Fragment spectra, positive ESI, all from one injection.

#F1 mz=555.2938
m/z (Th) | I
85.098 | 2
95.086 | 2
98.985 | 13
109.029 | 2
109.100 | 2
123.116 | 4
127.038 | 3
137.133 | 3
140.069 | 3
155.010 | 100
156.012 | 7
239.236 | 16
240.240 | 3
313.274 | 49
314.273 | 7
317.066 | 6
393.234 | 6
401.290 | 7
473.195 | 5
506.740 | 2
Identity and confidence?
Probably LPI 16:0, C25H49O12P, as [M+H-H2O]+. Confidence 0.81. Retention 6.8 min.
Assigned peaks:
- m/z 401.290 C22H41O6+
- m/z 313.274 C19H37O3+
- m/z 239.236 C16H31O+
- m/z 155.010 C3H8O5P+
- m/z 98.985 H4O4P+

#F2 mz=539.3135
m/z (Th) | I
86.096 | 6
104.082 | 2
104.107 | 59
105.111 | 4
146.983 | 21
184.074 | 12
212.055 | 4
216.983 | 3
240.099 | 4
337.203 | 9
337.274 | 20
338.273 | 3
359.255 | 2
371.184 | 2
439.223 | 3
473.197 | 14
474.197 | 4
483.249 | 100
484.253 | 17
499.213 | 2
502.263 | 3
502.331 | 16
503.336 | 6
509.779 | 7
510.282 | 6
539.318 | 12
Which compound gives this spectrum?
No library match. Formula: undetermined. Small ions: 104.107 C5H14NO+, 86.096 C5H12N+. Commonly read as 104.107 (choline), though other structures fit. Retention 6.8 min.

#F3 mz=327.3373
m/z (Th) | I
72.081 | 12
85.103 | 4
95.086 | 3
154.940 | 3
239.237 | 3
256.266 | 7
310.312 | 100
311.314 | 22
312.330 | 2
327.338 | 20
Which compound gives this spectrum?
Likely formula C20H42N2O ([M+H]+, ion C20H43N2O+). Class: Fatty Acyls. Confidence 0.99. Retention 6.9 min.
Chance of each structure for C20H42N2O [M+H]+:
- palmitoylputrescine, CCCCCCCCCCCCCCCC(=O)NCCCCN 0.30
- N-(2-aminoethyl)octadecanamide, CCCCCCCCCCCCCCCCCC(=O)NCCN 0.04
- something else 0.66
Assigned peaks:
- m/z 327.338 C20H43N2O+ precursor
- m/z 310.312 C20H40NO+ (loss of NH3)
- m/z 72.081 C4H10N+

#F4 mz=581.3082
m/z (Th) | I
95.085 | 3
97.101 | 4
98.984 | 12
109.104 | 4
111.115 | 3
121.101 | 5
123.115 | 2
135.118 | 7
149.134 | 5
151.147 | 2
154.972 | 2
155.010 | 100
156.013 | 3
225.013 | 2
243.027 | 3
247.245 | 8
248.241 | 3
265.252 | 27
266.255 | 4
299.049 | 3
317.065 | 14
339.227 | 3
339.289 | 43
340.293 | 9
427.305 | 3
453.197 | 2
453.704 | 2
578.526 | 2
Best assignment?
A weak lead: LPI 18:1, C27H51O12P, [M+H-H2O]+. Confidence 0.54. Retention 7.0 min.
Assigned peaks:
- m/z 339.289 C21H39O3+
- m/z 265.252 C18H33O+
- m/z 155.010 C3H8O5P+
- m/z 149.134 C11H17+
- m/z 121.101 C9H13+
- m/z 98.984 H4O4P+

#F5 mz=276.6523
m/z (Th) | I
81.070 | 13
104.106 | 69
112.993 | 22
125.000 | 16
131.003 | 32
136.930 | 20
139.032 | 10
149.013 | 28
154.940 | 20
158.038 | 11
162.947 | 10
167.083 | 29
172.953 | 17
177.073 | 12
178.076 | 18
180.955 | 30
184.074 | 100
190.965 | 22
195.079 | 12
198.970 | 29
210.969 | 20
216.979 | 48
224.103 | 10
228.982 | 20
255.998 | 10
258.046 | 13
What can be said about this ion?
Likely inorganic or metal-containing ion. This scan alone may not settle the call. Confidence 0.78. Retention 7.0 min.

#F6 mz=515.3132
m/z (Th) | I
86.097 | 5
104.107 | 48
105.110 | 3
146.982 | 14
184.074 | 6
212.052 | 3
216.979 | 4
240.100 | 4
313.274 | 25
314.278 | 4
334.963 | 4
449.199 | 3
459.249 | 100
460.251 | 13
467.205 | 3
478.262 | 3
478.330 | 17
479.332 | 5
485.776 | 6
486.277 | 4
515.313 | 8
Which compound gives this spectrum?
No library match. Tentative formulas, best first: C29H43N2O6+ (score 0.10, explains 46%). Neutral losses: C4H8 to 459.249. Small ions: 104.107 C5H14NO+, 86.097 C5H12N+. Commonly read as 104.107 (choline), though other structures fit. Retention 7.0 min.

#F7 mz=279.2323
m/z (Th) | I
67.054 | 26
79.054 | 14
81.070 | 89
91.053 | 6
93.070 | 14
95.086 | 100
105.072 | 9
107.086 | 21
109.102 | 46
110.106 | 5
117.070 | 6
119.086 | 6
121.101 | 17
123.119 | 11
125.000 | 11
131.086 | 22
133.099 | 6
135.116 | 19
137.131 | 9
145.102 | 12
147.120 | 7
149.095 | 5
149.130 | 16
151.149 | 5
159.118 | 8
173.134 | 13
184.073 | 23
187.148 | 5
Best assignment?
Probably FA 18:3, C18H30O2, as [M+H]+. Confidence 0.80. Retention 7.1 min.
Assigned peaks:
- m/z 151.149 C11H19+
- m/z 145.102 C11H13+
- m/z 135.116 C10H15+
- m/z 131.086 C10H11+
- m/z 121.101 C9H13+
- m/z 119.086 C9H11+
- m/z 117.070 C9H9+
- m/z 109.102 C8H13+
- m/z 107.086 C8H11+
- m/z 95.086 C7H11+
- m/z 93.070 C7H9+
- m/z 91.053 C7H7+
- m/z 81.070 C6H9+
- m/z 79.054 C6H7+
- m/z 67.054 C5H7+

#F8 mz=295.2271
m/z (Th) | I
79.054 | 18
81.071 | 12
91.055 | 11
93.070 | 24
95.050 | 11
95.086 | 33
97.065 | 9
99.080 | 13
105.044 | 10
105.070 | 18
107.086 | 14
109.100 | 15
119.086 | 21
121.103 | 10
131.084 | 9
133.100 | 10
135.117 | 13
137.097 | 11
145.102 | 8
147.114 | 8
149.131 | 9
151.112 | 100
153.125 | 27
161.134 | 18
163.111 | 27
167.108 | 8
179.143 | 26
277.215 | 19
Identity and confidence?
Likely formula C18H30O3 ([M+H]+, ion C18H31O3+). Confidence 0.80. Retention 7.3 min.
Assigned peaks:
- m/z 179.143 C12H19O+
- m/z 151.112 C10H15O+
- m/z 145.102 C11H13+
- m/z 137.097 C9H13O+
- m/z 135.117 C10H15+
- m/z 119.086 C9H11+
- m/z 107.086 C8H11+
- m/z 105.070 C8H9+
- m/z 99.080 C6H11O+
- m/z 97.065 C6H9O+
- m/z 95.086 C7H11+
- m/z 93.070 C7H9+
- m/z 91.055 C7H7+
- m/z 81.071 C6H9+
- m/z 79.054 C6H7+

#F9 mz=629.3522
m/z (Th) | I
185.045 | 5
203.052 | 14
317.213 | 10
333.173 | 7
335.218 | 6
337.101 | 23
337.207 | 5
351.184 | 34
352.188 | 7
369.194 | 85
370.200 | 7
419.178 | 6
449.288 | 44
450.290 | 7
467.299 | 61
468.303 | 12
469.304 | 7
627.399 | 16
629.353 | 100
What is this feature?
Likely formula C30H54O12 ([M+Na]+, ion C30H54NaO12+). Retention 7.3 min.

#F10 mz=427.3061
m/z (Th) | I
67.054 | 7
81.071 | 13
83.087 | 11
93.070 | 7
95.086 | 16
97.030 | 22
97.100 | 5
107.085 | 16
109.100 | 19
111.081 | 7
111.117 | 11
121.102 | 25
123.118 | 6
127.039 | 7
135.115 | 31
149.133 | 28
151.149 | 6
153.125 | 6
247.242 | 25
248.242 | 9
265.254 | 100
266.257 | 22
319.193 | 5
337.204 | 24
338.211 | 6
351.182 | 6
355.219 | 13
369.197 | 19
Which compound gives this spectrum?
Best ion formula, uncertain: C24H43O6+. Confidence 0.89. Retention 7.4 min.
Assigned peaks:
- m/z 265.254 C18H33O+
- m/z 247.242 C18H31+
- m/z 151.149 C11H19+
- m/z 149.133 C11H17+
- m/z 127.039 C6H7O3+
- m/z 123.118 C9H15+
- m/z 121.102 C9H13+
- m/z 111.117 C8H15+
- m/z 111.081 C7H11O+
- m/z 107.085 C8H11+
- m/z 95.086 C7H11+
- m/z 93.070 C7H9+
- m/z 81.071 C6H9+
- m/z 67.054 C5H7+

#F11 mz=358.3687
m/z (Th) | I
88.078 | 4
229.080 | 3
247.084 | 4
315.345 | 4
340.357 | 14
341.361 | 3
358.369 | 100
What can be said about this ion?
Likely formula C22H47NO2 ([M+H]+, ion C22H48NO2+). Retention 7.8 min.

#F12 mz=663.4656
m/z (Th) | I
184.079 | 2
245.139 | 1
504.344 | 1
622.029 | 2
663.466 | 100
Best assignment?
Best ion formula, uncertain: C33H68NaO11+. Another ion of the same compound would help confirm this. Retention 8.1 min.

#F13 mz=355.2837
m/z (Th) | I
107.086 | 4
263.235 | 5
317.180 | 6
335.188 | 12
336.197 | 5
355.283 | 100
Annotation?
Best ion formula, uncertain: C21H39O4+. This scan alone may not settle the call. Retention 8.2 min.

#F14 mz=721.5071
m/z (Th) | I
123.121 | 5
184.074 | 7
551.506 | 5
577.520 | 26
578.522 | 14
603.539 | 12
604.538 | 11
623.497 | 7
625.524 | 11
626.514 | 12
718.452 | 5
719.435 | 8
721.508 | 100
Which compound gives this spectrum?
Best ion formula, uncertain: C36H74NaO12+. Another ion of the same compound would help confirm this. Retention 8.5 min.

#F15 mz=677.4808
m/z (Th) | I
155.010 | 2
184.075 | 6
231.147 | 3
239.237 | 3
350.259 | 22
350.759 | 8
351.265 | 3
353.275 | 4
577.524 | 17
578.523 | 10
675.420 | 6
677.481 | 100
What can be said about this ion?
Best ion formula, uncertain: C34H70NaO11+. Another ion of the same compound would help confirm this. Retention 8.5 min.

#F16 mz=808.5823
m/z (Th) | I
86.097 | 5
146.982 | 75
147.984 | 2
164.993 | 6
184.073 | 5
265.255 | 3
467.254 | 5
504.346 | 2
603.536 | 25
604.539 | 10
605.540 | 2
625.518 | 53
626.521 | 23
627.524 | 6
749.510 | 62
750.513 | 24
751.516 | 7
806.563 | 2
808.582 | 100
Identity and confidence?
Likely formula C44H84NO8P ([M+Na]+, ion C44H84NNaO8P+). Class: Glycerophospholipids. Confidence 0.71. Retention 8.6 min.
Assigned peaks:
- m/z 808.582 C44H84NNaO8P+ precursor
- m/z 749.510 C41H75NaO8P+ (loss of C3H9N)
- m/z 603.536 C39H71O4+
- m/z 467.254 C23H41NaO6P+
- m/z 164.993 C2H7NaO5P+
- m/z 146.982 C2H5NaO4P+
- m/z 86.097 C5H12N+

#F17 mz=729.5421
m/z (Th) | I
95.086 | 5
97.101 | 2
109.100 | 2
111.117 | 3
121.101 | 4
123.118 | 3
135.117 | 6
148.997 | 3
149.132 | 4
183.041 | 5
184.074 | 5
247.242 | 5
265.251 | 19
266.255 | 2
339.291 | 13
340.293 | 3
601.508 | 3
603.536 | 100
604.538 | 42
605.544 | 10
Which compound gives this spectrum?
Likely formula C41H77O8P ([M+H]+, ion C41H78O8P+). Class: Glycerophospholipids. Confidence 0.91. Retention 8.8 min.
Chance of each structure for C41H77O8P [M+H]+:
- CCCCCCCCC=CCCCCCCCC(=O)OCC(COP(=O)(O)OCC)OC(=O)CCCCCCCC=CCCCCCCCC 0.30
- CCCCCCCCC=CCCCCCCCC(=O)OCC(COP(=O)(OC)OC)OC(=O)CCCCCCCC=CCCCCCCCC 0.07
- CCCCCCCC=CCCCCCCCC(=O)OCC(COP(=O)(O)OCC)OC(=O)CCCCCCCC=CCCCCCCCCC 0.05
- something else 0.58
Assigned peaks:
- m/z 603.536 C39H71O4+
- m/z 247.242 C18H31+
- m/z 183.041 C5H12O5P+
- m/z 149.132 C11H17+
- m/z 135.117 C10H15+
- m/z 95.086 C7H11+

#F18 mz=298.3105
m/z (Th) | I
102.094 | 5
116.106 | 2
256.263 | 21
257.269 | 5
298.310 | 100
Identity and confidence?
Likely formula C19H39NO ([M+H]+, ion C19H40NO+). This scan alone may not settle the call. Confidence 0.92. Retention 9.3 min.
Assigned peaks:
- m/z 298.310 C19H40NO+ precursor
- m/z 256.263 C16H34NO+ (loss of C3H6)

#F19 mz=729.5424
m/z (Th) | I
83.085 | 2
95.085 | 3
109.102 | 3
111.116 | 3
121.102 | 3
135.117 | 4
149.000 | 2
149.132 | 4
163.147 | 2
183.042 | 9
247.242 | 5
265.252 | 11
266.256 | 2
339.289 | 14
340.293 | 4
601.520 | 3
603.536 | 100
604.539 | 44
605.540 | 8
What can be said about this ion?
Likely formula C41H77O8P ([M+H]+, ion C41H78O8P+). Class: Glycerophospholipids. Confidence 0.92. Retention 9.3 min.
Chance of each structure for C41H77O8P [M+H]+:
- CCCCCCCCC=CCCCCCCCC(=O)OCC(COP(=O)(O)OCC)OC(=O)CCCCCCCC=CCCCCCCCC 0.30
- CCCCCCCCC=CCCCCCCCC(=O)OCC(COP(=O)(OC)OC)OC(=O)CCCCCCCC=CCCCCCCCC 0.07
- CCCCCCCC=CCCCCCCCC(=O)OCC(COP(=O)(O)OCC)OC(=O)CCCCCCCC=CCCCCCCCCC 0.05
- something else 0.58
Assigned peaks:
- m/z 603.536 C39H71O4+
- m/z 339.289 C21H39O3+
- m/z 265.252 C18H33O+
- m/z 247.242 C18H31+
- m/z 183.042 C5H12O5P+
- m/z 135.117 C10H15+

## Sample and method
Source given for the study: food metagenome
Acquired on: maXis
Study design: Untargeted LC-MS/MS foodomics survey of many different foods (plants, meats, fish, teas, nuts) extracted with ethanol. Each sample is a different food item, so the design is a catalogue of food types rather than an intervention.
Method: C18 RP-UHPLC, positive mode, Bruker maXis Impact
Setting: food
Food type: Rice_raw_brown
Material: long grain brown rice
Extract: ethanol
Data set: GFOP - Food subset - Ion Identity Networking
